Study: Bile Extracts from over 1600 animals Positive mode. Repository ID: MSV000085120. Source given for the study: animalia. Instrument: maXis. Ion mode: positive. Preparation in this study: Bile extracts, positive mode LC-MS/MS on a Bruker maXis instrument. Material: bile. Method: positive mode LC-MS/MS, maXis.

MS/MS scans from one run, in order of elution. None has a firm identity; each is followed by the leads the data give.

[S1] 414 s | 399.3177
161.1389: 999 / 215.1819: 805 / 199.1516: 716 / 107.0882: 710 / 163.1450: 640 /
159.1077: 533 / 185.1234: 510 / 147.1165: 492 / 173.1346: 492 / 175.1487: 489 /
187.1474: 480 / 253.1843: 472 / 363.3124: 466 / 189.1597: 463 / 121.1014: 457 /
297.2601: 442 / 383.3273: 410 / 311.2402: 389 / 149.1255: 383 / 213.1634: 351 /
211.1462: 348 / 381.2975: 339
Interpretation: Small ions: 161.1389 C6H17N4O+. Formula: undetermined. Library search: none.

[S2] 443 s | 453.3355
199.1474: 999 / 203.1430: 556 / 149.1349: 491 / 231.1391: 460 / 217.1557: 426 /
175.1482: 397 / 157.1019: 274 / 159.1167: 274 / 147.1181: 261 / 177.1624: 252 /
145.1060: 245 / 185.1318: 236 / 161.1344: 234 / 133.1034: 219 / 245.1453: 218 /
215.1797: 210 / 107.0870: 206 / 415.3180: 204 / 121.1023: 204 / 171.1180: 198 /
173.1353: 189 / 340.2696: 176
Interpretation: Best ion formula, uncertain: C30H45O3+.
Peak formulas, by exact mass: 231.1391: C15H19O2+; 215.1797: C16H23+; 203.1430: C14H19O+; 199.1474: C15H19+; 185.1318: C14H17+; 175.1482: C13H19+; 171.1180: C13H15+; 161.1344: C12H17+; 159.1167: C12H15+; 157.1019: C12H13+; 147.1181: C11H15+; 121.1023: C9H13+; 107.0870: C8H11+

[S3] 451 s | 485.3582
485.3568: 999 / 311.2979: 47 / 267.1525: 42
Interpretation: Best ion formula, uncertain: C29H50NaO4+. Another ion of the same compound would help confirm this.
Peak formulas, by exact mass: 485.3568: C29H50NaO4+ (precursor); 311.2979: C20H39O2+ (C9H11NaO2 lost)
